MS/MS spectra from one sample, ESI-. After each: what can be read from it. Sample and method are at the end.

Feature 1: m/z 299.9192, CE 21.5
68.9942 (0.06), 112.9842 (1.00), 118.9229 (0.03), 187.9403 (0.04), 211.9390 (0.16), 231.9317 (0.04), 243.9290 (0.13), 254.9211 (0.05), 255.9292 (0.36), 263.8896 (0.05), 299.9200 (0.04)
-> Reads as inorganic or metal-containing ion. (p = 0.80). RT = 31.8 min

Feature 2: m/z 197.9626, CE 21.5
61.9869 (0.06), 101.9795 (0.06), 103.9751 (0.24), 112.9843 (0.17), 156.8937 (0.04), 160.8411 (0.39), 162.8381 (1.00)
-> Reads as inorganic or metal-containing ion. (p = 0.80) The spectrum may be mixed. RT = 31.8 min

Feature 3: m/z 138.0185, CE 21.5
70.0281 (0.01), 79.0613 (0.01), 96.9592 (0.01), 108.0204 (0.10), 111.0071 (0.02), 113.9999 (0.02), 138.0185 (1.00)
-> Reads as inorganic or metal-containing ion. This scan alone may not settle the call. (p = 0.78). RT = 31.8 min

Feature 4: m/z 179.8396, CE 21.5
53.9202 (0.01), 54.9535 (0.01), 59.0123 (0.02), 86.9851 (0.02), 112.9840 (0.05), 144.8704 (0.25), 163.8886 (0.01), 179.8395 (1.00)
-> Reads as inorganic or metal-containing ion. (p = 0.80). RT = 31.8 min

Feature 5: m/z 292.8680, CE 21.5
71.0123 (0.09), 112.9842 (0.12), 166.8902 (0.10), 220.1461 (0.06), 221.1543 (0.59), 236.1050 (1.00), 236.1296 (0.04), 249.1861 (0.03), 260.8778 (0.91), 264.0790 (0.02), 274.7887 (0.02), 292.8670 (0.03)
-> Reads as inorganic or metal-containing ion. This scan alone may not settle the call. (p = 0.78) The spectrum may be mixed. RT = 31.8 min

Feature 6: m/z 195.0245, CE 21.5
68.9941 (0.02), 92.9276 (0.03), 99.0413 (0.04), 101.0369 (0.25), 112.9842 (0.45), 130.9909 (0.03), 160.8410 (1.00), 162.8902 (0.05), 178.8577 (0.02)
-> Reads as inorganic or metal-containing ion. (p = 0.80) The spectrum may be mixed. RT = 31.8 min

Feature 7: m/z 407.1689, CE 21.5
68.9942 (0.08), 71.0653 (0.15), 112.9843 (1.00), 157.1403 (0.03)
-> The ion is C19H26F3O6-. This ion alone may not settle the call. RT = 31.8 min

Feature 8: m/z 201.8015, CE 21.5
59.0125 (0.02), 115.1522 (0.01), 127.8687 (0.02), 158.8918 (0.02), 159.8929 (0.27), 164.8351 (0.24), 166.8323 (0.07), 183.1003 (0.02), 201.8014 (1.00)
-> Reads as inorganic or metal-containing ion. (p = 0.80). RT = 31.8 min

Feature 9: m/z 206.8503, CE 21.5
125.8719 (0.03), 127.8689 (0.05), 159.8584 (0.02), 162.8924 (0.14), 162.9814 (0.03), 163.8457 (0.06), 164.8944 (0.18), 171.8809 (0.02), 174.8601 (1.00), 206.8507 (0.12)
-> Reads as inorganic or metal-containing ion. (p = 0.80) The spectrum may be mixed. RT = 31.8 min

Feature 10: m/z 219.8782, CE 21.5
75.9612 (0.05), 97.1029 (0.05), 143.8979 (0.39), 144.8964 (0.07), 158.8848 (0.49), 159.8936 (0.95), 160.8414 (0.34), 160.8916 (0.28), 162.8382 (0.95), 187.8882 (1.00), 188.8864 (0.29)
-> Reads as inorganic or metal-containing ion. (p = 0.80). RT = 31.8 min

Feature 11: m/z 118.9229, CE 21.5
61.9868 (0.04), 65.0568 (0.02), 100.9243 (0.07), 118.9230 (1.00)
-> Reads as inorganic or metal-containing ion. This scan alone may not settle the call. (p = 0.78) The spectrum may be mixed. RT = 31.8 min

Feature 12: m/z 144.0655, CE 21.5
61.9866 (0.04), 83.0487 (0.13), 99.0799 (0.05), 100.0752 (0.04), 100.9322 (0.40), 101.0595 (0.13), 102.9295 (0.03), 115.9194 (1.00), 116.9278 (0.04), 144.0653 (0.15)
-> Reads as inorganic or metal-containing ion. (p = 0.80). RT = 31.8 min

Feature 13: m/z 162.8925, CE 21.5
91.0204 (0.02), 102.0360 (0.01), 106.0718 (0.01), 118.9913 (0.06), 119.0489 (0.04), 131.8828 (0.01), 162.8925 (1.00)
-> Reads as inorganic or metal-containing ion. This scan alone may not settle the call. (p = 0.78) The spectrum may be mixed. RT = 31.8 min

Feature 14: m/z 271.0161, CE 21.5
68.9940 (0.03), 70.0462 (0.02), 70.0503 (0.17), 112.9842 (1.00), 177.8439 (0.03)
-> Reads as inorganic or metal-containing ion. (p = 0.80). RT = 31.8 min

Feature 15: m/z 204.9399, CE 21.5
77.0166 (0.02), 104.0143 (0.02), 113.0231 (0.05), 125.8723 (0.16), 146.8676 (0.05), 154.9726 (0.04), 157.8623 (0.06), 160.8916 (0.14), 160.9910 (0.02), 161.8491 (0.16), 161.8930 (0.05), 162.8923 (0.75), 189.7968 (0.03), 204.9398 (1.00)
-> Reads as inorganic or metal-containing ion. (p = 0.80). RT = 31.9 min

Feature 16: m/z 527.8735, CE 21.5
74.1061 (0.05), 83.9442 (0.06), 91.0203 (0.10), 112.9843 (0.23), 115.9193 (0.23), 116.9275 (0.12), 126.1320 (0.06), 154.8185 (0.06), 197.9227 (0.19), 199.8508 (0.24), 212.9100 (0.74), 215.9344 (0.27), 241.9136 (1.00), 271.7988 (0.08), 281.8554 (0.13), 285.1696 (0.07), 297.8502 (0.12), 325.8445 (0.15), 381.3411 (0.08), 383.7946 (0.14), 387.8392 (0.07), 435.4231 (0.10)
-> Reads as inorganic or metal-containing ion. (p = 0.80). RT = 31.9 min

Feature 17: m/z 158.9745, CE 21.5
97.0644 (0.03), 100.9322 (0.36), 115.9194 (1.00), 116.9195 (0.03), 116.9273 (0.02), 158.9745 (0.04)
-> Reads as inorganic or metal-containing ion. (p = 0.80). RT = 31.9 min

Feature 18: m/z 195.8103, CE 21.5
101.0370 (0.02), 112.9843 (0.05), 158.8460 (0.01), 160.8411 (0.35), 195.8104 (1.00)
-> Reads as inorganic or metal-containing ion. (p = 0.80). RT = 31.9 min

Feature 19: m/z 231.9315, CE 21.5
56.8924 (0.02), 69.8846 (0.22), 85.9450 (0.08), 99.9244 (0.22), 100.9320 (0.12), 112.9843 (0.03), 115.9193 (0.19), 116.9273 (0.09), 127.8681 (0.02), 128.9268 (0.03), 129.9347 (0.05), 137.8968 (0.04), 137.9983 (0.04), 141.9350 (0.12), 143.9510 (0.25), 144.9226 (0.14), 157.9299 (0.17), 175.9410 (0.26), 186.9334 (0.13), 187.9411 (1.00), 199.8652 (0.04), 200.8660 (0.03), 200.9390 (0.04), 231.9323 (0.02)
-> Reads as inorganic or metal-containing ion. (p = 0.80). RT = 31.9 min

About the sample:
Organism or sample type: Solanum lycopersicum
Acquired on: Thermo Q Exactive Plus Orbitrap
Preparation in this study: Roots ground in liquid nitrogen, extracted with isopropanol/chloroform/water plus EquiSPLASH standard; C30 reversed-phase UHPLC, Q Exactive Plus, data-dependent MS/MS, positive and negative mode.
Material: roots
Extract: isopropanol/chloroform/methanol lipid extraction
Method: C30 reversed phase, negative mode
Strain: Moneymaker
Treatment: hypoxia (48 h waterlogging)
Data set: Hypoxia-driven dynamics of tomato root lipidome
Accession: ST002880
